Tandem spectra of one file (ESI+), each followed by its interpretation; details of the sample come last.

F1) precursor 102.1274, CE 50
102.1276: 100 "C6H16N+ (precursor)" | 75.0570: 5 | 74.0965: 13 "C4H12N+" | 58.0651: 6 "C3H8N+" | 46.0651: 7 "C2H8N+"
Annotation: Likely Triethylamine, CCN(CC)CC (C6H15N, [M+H]+). Class: Organonitrogen compounds. Observed at 14.9 min.
Candidates for C6H15N [M+H]+, with the chance of each: Triethylamine, CCN(CC)CC 70%; not listed 30%

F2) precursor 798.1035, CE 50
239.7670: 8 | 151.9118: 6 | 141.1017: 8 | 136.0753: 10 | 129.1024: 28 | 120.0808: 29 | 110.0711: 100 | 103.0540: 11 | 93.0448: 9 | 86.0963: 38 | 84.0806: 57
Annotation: Fragments with one fitting formula: 141.1017 C7H13N2O+, 136.0753 C8H10NO+, 129.1024 C6H13N2O+, 120.0808 C8H10N+, 110.0711 C5H8N3+, 103.0540 C8H7+, 93.0448 C5H5N2+, 86.0963 C5H12N+, 84.0806 C5H10N+. The spectrum may be mixed. Observed at 14.9 min.

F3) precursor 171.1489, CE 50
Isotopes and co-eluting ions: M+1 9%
171.1500: 50 "C9H19N2O+ (precursor)" | 89.0710: 53 "C3H9N2O+" | 72.0444: 96 "C3H6NO+" | 46.0651: 100 "C2H8N+" | 45.9521: 24
Annotation: Ion C9H19N2O+, likely [M+H]+ of C9H18N2O; structure open. Class: Organic carbonic acids and derivatives. Observed at 15.0 min.
Candidates for C9H18N2O [M+H]+, with the chance of each: 3-Cyclohexyl-1,1-dimethylurea, CN(C)C(=O)NC1CCCCC1 10%; 1-Cyclohexyl-3-ethylurea, CCNC(=O)NC1CCCCC1 4%; not listed 86%

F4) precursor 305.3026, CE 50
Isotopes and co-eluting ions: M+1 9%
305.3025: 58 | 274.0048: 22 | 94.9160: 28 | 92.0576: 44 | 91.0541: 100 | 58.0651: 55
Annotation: [M]+ of C21H38N: Benzododecinium, CCCCCCCCCCCC[N+](C)(C)Cc1ccccc1, or an isomer much like it. Class: Benzene and substituted derivatives. What was isolated is the M+1 isotope of that ion. Observed at 15.0 min.

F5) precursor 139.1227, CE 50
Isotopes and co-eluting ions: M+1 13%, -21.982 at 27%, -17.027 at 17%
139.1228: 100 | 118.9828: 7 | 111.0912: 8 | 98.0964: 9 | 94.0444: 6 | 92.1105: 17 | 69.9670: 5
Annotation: The ion is C8H15N2+. Observed at 15.0 min.

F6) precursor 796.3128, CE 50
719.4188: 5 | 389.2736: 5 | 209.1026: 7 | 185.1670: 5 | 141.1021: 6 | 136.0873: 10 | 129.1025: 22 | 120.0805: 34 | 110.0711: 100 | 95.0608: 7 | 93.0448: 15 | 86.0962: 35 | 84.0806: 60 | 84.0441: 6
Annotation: Fragments with one fitting formula: 141.1021 C7H13N2O+, 129.1025 C6H13N2O+, 120.0805 C8H10N+, 110.0711 C5H8N3+, 93.0448 C5H5N2+, 86.0962 C5H12N+, 84.0806 C5H10N+, 84.0441 C4H6NO+. The spectrum may be mixed. Observed at 15.0 min.

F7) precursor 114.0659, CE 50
114.0659: 100 "C4H8N3O+ (precursor)" | 98.9369: 4 | 86.0712: 11 "C3H8N3+" | 72.0806: 7 | 68.0494: 6 | 54.9304: 6 | 44.0494: 94 "C2H6N+"
Annotation: Likely Creatinine, CN1CC(=O)NC1=N (C4H7N3O, [M+H]+). Class: Carboxylic acids and derivatives. Observed at 15.0 min.
Candidates for C4H7N3O [M+H]+, with the chance of each: Creatinine, CN1CC(=O)NC1=N 85%; not listed 15%

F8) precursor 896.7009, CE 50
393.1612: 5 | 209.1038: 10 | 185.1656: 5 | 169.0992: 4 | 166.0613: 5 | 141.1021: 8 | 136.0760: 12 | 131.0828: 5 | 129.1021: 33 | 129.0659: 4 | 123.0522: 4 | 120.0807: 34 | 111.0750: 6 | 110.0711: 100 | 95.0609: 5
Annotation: Fragments with one fitting formula: 141.1021 C7H13N2O+, 136.0760 C8H10NO+, 129.1021 C6H13N2O+, 120.0807 C8H10N+, 110.0711 C5H8N3+. The spectrum may be mixed. Observed at 15.0 min.

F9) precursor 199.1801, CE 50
83.0847: 43 "C6H11+" | 74.0963: 100 "C4H12N+" | 56.9648: 35 | 54.0783: 34 | 47.9301: 34
Annotation: Ion C11H23N2O+, likely [M+H]+ of C11H22N2O; structure open. Observed at 15.0 min.
Candidates for C11H22N2O [M+H]+, with the chance of each: 1-butyl-3-cyclohexylurea, CCCCNC(=O)NC1CCCCC1 28%; 1-cyclohexyl-3-(2-methylpropyl)urea, CC(C)CNC(=O)NC1CCCCC1 8%; 1-butyl-3-(1-ethylcyclobutyl)urea, CCCCNC(=O)NC1(CC)CCC1 3%; not listed 61%

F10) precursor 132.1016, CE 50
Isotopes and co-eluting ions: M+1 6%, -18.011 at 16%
132.1015: 5 "C6H14NO2+ (precursor)" | 86.0962: 100 "C5H12N+" | 69.0700: 7 "C5H9+" | 44.0495: 9 "C2H6N+"
Annotation: [M+H]+ of C6H13NO2; probably Leucine, CC(C)CC(N)C(=O)O or a near isomer. Class: Carboxylic acids and derivatives. Observed at 15.0 min.
Candidates for C6H13NO2 [M+H]+, with the chance of each: Leucine, CC(C)CC(N)C(=O)O 82%; not listed 18%

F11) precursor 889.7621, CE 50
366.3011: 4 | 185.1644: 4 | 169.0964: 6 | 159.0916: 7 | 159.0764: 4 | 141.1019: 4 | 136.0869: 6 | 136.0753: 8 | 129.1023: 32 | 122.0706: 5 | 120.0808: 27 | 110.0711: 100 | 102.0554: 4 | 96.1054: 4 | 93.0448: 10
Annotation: Fragments with one fitting formula: 159.0916 C10H11N2+, 136.0869 C7H10N3+, 136.0753 C8H10NO+, 129.1023 C6H13N2O+, 120.0808 C8H10N+, 110.0711 C5H8N3+, 93.0448 C5H5N2+. The spectrum may be mixed. Observed at 15.0 min.

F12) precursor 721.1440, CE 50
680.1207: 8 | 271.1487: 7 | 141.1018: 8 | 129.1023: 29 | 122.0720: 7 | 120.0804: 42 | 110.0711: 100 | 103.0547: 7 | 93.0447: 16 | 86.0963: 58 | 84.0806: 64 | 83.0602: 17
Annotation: Fragments with one fitting formula: 141.1018 C7H13N2O+, 129.1023 C6H13N2O+, 120.0804 C8H10N+, 110.0711 C5H8N3+, 93.0447 C5H5N2+, 86.0963 C5H12N+, 84.0806 C5H10N+, 83.0602 C4H7N2+. The spectrum may be mixed. Observed at 15.0 min.

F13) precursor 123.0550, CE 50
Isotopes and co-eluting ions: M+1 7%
123.0552: 100 "C6H7N2O+ (precursor)" | 80.0495: 23 "C5H6N+" | 76.0940: 6 | 53.9116: 3
Annotation: Ion C6H7N2O+, likely [M+H]+ of C6H6N2O; structure open. Observed at 15.0 min.
Candidates for C6H6N2O [M+H]+, with the chance of each: Nicotinamide, NC(=O)c1cccnc1 43%; Isonicotinamide, NC(=O)c1ccncc1 9%; 4H-pyrrolo[1,2-e][1,2,5]oxadiazine, C1=NOc2cccn2C1 4%; not listed 44%

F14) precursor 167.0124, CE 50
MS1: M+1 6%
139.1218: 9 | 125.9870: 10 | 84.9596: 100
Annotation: Likely inorganic or metal-containing ion. A better scan would help confirm this. Observed at 15.0 min.

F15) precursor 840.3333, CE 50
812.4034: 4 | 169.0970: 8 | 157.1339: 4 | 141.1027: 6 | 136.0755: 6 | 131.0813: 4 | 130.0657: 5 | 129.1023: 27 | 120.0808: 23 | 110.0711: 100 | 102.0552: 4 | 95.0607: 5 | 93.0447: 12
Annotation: Fragments with one fitting formula: 169.0970 C8H13N2O2+, 136.0755 C8H10NO+, 129.1023 C6H13N2O+, 120.0808 C8H10N+, 110.0711 C5H8N3+, 95.0607 C5H7N2+, 93.0447 C5H5N2+. The spectrum may be mixed. Observed at 15.0 min.

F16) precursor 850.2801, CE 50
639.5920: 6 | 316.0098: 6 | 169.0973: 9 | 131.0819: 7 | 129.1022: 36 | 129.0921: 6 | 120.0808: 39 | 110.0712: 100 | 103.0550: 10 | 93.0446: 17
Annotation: Fragments with one fitting formula: 169.0973 C8H13N2O2+, 129.1022 C6H13N2O+, 120.0808 C8H10N+, 110.0712 C5H8N3+, 93.0446 C5H5N2+. The spectrum may be mixed. Observed at 15.0 min.

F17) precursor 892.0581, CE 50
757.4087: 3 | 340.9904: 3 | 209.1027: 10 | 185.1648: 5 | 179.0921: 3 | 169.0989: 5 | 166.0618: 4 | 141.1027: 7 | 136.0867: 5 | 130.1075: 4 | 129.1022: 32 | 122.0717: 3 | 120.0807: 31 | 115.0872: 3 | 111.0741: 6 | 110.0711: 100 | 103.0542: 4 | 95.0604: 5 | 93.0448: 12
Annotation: Fragments with one fitting formula: 136.0867 C7H10N3+, 129.1022 C6H13N2O+, 120.0807 C8H10N+, 110.0711 C5H8N3+, 93.0448 C5H5N2+. The spectrum may be mixed. Observed at 15.0 min.

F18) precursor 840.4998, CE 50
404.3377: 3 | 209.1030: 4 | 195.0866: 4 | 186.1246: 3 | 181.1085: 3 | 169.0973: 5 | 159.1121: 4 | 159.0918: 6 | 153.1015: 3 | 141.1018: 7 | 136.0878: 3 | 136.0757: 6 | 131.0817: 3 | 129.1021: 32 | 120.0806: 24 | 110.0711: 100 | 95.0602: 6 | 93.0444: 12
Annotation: Fragments with one fitting formula: 169.0973 C8H13N2O2+, 159.0918 C10H11N2+, 141.1018 C7H13N2O+, 136.0757 C8H10NO+, 129.1021 C6H13N2O+, 120.0806 C8H10N+, 110.0711 C5H8N3+, 95.0602 C5H7N2+, 93.0444 C5H5N2+. The spectrum may be mixed. Observed at 15.0 min.

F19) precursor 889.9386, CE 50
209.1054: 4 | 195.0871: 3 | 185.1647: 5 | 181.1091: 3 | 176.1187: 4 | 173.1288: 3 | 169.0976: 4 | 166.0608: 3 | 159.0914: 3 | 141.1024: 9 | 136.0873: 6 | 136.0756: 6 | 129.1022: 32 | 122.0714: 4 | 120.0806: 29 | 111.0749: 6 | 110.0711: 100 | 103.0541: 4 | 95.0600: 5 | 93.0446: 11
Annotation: Fragments with one fitting formula: 141.1024 C7H13N2O+, 136.0756 C8H10NO+, 129.1022 C6H13N2O+, 120.0806 C8H10N+, 110.0711 C5H8N3+, 95.0600 C5H7N2+, 93.0446 C5H5N2+. The spectrum may be mixed. Observed at 15.0 min.

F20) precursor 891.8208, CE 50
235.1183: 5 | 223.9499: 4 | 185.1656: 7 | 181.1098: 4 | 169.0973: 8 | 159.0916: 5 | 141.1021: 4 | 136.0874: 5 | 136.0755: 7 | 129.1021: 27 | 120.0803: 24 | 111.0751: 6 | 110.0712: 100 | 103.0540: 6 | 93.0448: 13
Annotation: Fragments with one fitting formula: 169.0973 C8H13N2O2+, 136.0755 C8H10NO+, 129.1021 C6H13N2O+, 120.0803 C8H10N+, 110.0712 C5H8N3+, 103.0540 C8H7+, 93.0448 C5H5N2+. The spectrum may be mixed. Observed at 15.0 min.

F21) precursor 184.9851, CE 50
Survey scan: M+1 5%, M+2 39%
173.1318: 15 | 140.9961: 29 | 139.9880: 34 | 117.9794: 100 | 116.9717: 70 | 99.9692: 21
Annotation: Likely inorganic or metal-containing ion. Observed at 15.0 min.

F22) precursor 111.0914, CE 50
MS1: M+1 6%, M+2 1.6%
111.0916: 100 "C6H11N2+ (precursor)" | 102.0017: 1 | 70.0651: 24 "C4H8N+"
Annotation: The ion is C6H11N2+. A better scan would help confirm this. Observed at 15.0 min.

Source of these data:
Sample origin: Homo sapiens (uninfected)
Mass spectrometer: Thermo Orbitrap Exploris 240
This injection: health: uninfected; treatment: vehicle (DMSO); time: 8 h; material: red blood cells; chromatography: HILIC; Atlantis Premier BEH Z-HILIC (100 x 2.1mm, 1.7um)
Dataset: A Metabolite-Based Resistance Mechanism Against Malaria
